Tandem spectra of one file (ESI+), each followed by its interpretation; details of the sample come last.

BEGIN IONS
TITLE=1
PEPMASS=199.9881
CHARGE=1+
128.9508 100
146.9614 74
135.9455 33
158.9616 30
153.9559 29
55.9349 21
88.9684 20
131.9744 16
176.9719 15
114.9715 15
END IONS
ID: Likely inorganic or metal-containing ion. Estimated probability 0.80. RT = 143 s

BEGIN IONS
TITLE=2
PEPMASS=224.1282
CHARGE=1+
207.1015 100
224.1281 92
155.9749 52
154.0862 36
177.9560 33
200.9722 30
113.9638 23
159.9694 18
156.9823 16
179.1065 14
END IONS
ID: Best ion formula, uncertain: C12H18NO3+. RT = 143 s

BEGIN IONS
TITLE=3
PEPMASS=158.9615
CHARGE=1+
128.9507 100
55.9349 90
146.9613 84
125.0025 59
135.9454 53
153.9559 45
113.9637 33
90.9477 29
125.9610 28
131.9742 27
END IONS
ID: Likely inorganic or metal-containing ion. Estimated probability 0.80. RT = 144 s

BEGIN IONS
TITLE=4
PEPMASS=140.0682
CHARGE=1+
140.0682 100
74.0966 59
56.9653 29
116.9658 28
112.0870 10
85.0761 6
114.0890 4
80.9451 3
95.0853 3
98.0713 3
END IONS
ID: No confident match or formula. RT = 144 s

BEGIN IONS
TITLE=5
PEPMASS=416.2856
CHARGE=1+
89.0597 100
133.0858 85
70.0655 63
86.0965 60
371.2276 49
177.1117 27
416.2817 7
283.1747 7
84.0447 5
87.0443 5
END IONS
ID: Best ion formula, uncertain: C18H42NO9+. This scan alone may not settle the call. Estimated probability 0.82. RT = 147 s.
Fragment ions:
416.2817 C18H42NO9+ (precursor)
371.2276 C16H35O9+ (loss of C2H7N)
283.1747 C12H27O7+
177.1117 C8H17O4+
133.0858 C6H13O3+
89.0597 C4H9O2+
87.0443 C4H7O2+

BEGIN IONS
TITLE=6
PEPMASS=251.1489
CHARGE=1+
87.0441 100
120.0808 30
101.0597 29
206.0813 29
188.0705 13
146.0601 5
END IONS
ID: Fragments with one fitting formula: 120.0808 C8H10N+, 101.0597 C5H9O2+, 87.0441 C4H7O2+. Often a marker: 120.0808 (phenylalanine immonium); isomers are possible. RT = 147 s

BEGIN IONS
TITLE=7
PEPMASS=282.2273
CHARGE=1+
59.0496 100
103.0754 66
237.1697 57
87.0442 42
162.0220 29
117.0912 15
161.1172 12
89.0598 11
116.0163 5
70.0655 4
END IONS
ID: Best ion formula, uncertain: C13H32NO5+. Likely class: Organooxygen compounds. Estimated probability 0.70. RT = 149 s.
Fragment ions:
237.1697 C11H25O5+ (loss of C2H7N)
117.0912 C6H13O2+
103.0754 C5H11O2+
89.0598 C4H9O2+
87.0442 C4H7O2+
59.0496 C3H7O+

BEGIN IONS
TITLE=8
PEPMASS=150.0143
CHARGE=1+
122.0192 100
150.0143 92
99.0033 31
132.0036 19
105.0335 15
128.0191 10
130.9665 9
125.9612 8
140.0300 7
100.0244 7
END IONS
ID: Precursor loses H2O to 132.0036, CO to 122.0192. RT = 149 s

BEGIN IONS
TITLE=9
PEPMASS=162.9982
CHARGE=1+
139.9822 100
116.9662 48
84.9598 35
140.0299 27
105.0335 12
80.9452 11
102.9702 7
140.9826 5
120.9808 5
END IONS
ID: Likely inorganic or metal-containing ion. This scan alone may not settle the call. Estimated probability 0.78. RT = 149 s

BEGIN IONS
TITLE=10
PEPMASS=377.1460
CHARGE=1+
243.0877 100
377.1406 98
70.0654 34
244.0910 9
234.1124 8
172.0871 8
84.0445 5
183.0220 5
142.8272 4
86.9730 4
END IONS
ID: Fragments with one fitting formula: 84.0445 C4H6NO+, 70.0654 C4H8N+. Often a marker: 70.0654 (proline immonium); isomers are possible. Candidate ion formulas, none certain: C18H25N4OS2+ 0.21. RT = 150 s

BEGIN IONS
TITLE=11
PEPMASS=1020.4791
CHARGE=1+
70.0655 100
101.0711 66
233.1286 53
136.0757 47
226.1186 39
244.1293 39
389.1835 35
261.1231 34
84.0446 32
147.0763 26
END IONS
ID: Best ion formula, uncertain: C48H66N11O14+. Estimated probability 0.56. RT = 153 s.
Fragment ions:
261.1231 C14H17N2O3+
233.1286 C13H17N2O2+
226.1186 C10H16N3O3+
147.0763 C5H11N2O3+
136.0757 C8H10NO+
101.0711 C4H9N2O+
84.0446 C4H6NO+
70.0655 C4H8N+

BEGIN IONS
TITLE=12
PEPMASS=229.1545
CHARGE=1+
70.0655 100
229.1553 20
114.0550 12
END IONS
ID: Ion C11H21N2O3+, likely [M+H]+ of C11H20N2O3; structure open. Likely class: Carboxylic acids and derivatives. Estimated probability 0.86. RT = 154 s.
Candidates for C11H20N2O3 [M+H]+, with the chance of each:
Pro-ile, CCC(C)C(NC(=O)C1CCCN1)C(=O)O: 0.28
other: 0.72
Fragment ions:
229.1553 C11H21N2O3+ (precursor)
114.0550 C5H8NO2+
70.0655 C4H8N+

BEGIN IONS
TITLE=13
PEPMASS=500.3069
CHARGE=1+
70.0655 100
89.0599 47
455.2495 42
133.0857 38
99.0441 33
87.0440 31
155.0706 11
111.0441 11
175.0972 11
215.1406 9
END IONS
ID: Ion C23H42N5O7+, likely [M+H]+ of C23H41N5O7; structure open. This scan alone may not settle the call. Estimated probability 0.75. RT = 155 s.
Fragment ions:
455.2495 C21H35N4O7+ (loss of C2H7N)
155.0706 C8H11O3+
133.0857 C6H13O3+
111.0441 C6H7O2+
99.0441 C5H7O2+
89.0599 C4H9O2+
87.0440 C4H7O2+
70.0655 C4H8N+

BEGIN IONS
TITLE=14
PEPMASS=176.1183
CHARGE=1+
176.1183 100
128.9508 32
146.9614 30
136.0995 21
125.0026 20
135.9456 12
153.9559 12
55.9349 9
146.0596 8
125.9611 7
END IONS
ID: Best ion formula, uncertain: C10H14N3+. This ion alone may not settle the call. RT = 156 s

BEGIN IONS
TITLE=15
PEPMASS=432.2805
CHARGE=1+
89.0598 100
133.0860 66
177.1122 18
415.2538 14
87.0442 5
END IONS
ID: [M+NH4]+ of C18H38O10, probably Nonaethylene glycol, OCCOCCOCCOCCOCCOCCOCCOCCOCCO. Likely class: Organooxygen compounds. Estimated probability 0.88. RT = 156 s.
Candidates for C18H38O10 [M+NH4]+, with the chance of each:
Nonaethylene glycol, OCCOCCOCCOCCOCCOCCOCCOCCOCCO: 0.88
other: 0.12
Fragment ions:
415.2538 C18H39O10+ (loss of NH3)
177.1122 C8H17O4+
133.0860 C6H13O3+
89.0598 C4H9O2+
87.0442 C4H7O2+

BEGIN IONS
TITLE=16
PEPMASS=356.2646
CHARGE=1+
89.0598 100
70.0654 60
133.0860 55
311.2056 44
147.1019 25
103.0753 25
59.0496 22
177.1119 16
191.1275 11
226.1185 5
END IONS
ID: Best ion formula, uncertain: C16H38NO7+. Likely class: Organooxygen compounds. Estimated probability 0.70. RT = 158 s.
Fragment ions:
311.2056 C14H31O7+ (loss of C2H7N)
191.1275 C9H19O4+
177.1119 C8H17O4+
147.1019 C7H15O3+
133.0860 C6H13O3+
103.0753 C5H11O2+
89.0598 C4H9O2+
59.0496 C3H7O+

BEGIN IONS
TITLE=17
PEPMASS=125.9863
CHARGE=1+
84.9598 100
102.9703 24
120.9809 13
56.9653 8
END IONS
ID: Likely calcium adduct ion: CaC3H4NO2+. Estimated probability 0.65. RT = 158 s

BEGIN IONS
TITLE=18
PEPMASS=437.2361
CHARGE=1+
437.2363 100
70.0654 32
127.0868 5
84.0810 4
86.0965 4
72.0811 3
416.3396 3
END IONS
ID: Fragments with one fitting formula: 127.0868 C6H11N2O+, 86.0965 C5H12N+, 84.0810 C5H10N+, 72.0811 C4H10N+, 70.0654 C4H8N+. Often a marker: 70.0654 (proline immonium); isomers are possible. Candidate ion formulas, none certain: C25H33N4OS+ 0.27. RT = 158 s

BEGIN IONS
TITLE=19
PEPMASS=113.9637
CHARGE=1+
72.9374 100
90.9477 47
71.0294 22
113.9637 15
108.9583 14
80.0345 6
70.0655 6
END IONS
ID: Likely iron adduct ion: FeC2H4NO+. Estimated probability 0.97. RT = 159 s

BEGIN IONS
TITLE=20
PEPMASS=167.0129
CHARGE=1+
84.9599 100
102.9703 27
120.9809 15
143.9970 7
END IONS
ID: Likely inorganic or metal-containing ion. Estimated probability 0.80. RT = 162 s

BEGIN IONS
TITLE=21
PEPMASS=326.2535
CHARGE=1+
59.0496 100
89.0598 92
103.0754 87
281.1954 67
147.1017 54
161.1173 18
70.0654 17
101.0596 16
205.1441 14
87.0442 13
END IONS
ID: Best ion formula, uncertain: C15H36NO6+. Estimated probability 0.62. RT = 162 s.
Fragment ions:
281.1954 C13H29O6+ (loss of C2H7N)
161.1173 C8H17O3+
147.1017 C7H15O3+
103.0754 C5H11O2+
101.0596 C5H9O2+
89.0598 C4H9O2+
87.0442 C4H7O2+
59.0496 C3H7O+

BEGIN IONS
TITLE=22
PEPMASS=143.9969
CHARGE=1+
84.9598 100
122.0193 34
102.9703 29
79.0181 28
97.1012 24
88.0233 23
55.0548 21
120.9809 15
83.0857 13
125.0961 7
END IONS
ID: Likely inorganic or metal-containing ion. This scan alone may not settle the call. Estimated probability 0.78. RT = 163 s

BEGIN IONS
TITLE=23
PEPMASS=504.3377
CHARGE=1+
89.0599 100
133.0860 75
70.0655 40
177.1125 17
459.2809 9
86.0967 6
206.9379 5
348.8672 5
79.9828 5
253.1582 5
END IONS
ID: Best ion formula, uncertain: C22H50NO11+. Estimated probability 0.70. RT = 165 s.
Fragment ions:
459.2809 C20H43O11+ (loss of C2H7N)
253.1582 C18H21O+
177.1125 C8H17O4+
133.0860 C6H13O3+
89.0599 C4H9O2+

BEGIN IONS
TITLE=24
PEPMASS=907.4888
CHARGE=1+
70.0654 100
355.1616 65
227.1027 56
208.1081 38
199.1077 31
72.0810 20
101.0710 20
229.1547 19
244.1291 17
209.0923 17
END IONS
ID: Ion C41H67N10O13+, likely [M+H]+ of C41H66N10O13; structure open. Estimated probability 0.82. RT = 166 s.
Fragment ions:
244.1291 C10H18N3O4+
229.1547 C11H21N2O3+
227.1027 C10H15N2O4+
209.0923 C10H13N2O3+
208.1081 C10H14N3O2+
199.1077 C9H15N2O3+
101.0710 C4H9N2O+
72.0810 C4H10N+
70.0654 C4H8N+

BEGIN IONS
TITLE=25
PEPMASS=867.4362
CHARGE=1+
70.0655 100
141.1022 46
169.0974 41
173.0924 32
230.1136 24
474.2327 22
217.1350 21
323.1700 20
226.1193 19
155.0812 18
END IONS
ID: Ion C41H59N10O11+, likely [M+H]+ of C41H58N10O11; structure open. Likely class: Polypeptides. Estimated probability 0.85. RT = 167 s.
Fragment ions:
230.1136 C9H16N3O4+
226.1193 C10H16N3O3+
173.0924 C7H13N2O3+
169.0974 C8H13N2O2+
155.0812 C7H11N2O2+
141.1022 C7H13N2O+
70.0655 C4H8N+

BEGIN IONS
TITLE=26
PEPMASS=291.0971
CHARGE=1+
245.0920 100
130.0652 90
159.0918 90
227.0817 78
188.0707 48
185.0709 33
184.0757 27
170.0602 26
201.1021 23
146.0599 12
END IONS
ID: Tentatively Malonyltryptophan, O=C(O)CC(=O)NC(Cc1c[nH]c2ccccc12)C(=O)O (C14H14N2O5, [M+H]+). Likely class: Carboxylic acids and derivatives. Estimated probability 0.68. RT = 169 s.
Candidates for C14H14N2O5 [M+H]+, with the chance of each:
Malonyltryptophan, O=C(O)CC(=O)NC(Cc1c[nH]c2ccccc12)C(=O)O: 0.68
other: 0.32
Fragment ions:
245.0920 C13H13N2O3+ (loss of CH2O2)
227.0817 C13H11N2O2+ (loss of CH2O2 + H2O)
201.1021 C12H13N2O+ (loss of C2H2O4)
188.0707 C11H10NO2+
185.0709 C11H9N2O+
184.0757 C12H10NO+
170.0602 C11H8NO+
159.0918 C10H11N2+
146.0599 C9H8NO+
130.0652 C9H8N+

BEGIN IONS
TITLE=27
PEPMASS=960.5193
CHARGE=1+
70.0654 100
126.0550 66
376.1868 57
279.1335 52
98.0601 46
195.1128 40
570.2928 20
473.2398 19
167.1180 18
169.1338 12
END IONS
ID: Best ion formula, uncertain: C49H70N9O11+. Estimated probability 0.58. RT = 170 s.
Fragment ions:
279.1335 C14H19N2O4+
195.1128 C10H15N2O2+
169.1338 C9H17N2O+
167.1180 C9H15N2O+
126.0550 C6H8NO2+
98.0601 C5H8NO+
70.0654 C4H8N+

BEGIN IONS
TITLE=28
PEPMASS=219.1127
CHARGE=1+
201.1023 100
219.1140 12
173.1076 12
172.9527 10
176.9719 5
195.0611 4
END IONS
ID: Ion C12H15N2O2+, likely [M+H]+ of C12H14N2O2; structure open. Estimated probability 0.88. RT = 172 s.
Fragment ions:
219.1140 C12H15N2O2+ (precursor)
201.1023 C12H13N2O+ (loss of H2O)
173.1076 C11H13N2+ (loss of CH2O2)

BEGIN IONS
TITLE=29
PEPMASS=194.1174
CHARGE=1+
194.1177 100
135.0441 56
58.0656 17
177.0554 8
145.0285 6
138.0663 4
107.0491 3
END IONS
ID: Tentatively (4-carboxyphenyl)methyl-trimethylazanium, C[N+](C)(C)Cc1ccc(C(=O)O)cc1 (C11H16NO2, [M]+). Estimated probability 0.55. RT = 172 s.
Candidates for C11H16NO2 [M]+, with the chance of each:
(4-carboxyphenyl)methyl-trimethylazanium, C[N+](C)(C)Cc1ccc(C(=O)O)cc1: 0.55
(3-carboxyphenyl)methyl-trimethylazanium, C[N+](C)(C)Cc1cccc(C(=O)O)c1: 0.06
other: 0.39
Fragment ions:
194.1177 C11H16NO2+ (precursor)
135.0441 C8H7O2+ (loss of C3H9N)
107.0491 C7H7O+ (loss of C4H9NO)
58.0656 C3H8N+

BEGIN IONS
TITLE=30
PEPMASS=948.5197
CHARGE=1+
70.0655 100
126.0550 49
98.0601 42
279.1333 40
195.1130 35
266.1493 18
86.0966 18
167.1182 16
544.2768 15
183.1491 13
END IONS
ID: Fragments with one fitting formula: 167.1182 C9H15N2O+, 126.0550 C6H8NO2+, 98.0601 C5H8NO+, 86.0966 C5H12N+, 70.0655 C4H8N+. Often a marker: 86.0966 (leucine or isoleucine immonium), 70.0655 (proline immonium); isomers are possible. RT = 174 s

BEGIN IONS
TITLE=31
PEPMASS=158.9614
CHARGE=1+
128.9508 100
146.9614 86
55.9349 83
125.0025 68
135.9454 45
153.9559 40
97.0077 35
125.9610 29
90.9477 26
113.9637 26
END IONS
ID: Likely inorganic or metal-containing ion. Estimated probability 0.80. RT = 174 s

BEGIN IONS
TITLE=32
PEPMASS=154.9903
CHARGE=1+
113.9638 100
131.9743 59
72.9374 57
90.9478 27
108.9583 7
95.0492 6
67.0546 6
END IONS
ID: Likely inorganic or metal-containing ion. Estimated probability 0.80. RT = 176 s

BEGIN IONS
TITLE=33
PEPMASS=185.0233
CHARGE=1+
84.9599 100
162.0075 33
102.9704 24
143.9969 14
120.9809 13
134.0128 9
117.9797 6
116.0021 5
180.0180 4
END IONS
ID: Likely calcium adduct ion: CaC5H9N2O3+. Estimated probability 0.93. RT = 176 s

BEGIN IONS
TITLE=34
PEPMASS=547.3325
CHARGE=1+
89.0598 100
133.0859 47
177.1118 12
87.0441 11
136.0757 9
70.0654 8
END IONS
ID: [M+H]+ of C24H50O13, probably dodecaethylene glycol, OCCOCCOCCOCCOCCOCCOCCOCCOCCOCCOCCOCCO. Likely class: Organooxygen compounds. Estimated probability 0.83. RT = 178 s.
Candidates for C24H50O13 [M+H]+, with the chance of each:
dodecaethylene glycol, OCCOCCOCCOCCOCCOCCOCCOCCOCCOCCOCCOCCO: 0.83
other: 0.17
Fragment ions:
177.1118 C8H17O4+
133.0859 C6H13O3+
89.0598 C4H9O2+
87.0441 C4H7O2+

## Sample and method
Sample origin: Homo sapiens
Mass spectrometer: Q Exactive
Preparation in this study: Saliva dried, resuspended in 80% methanol-20% water, diluted 5x, injected in 50% MeOH; C18 reverse-phase UHPLC, Thermo Q Exactive, positive ESI, data-dependent MS/MS.
Material: saliva
Time: 12:00 h
Extract: 80% methanol
Data set: SEED - Saliva Dataset
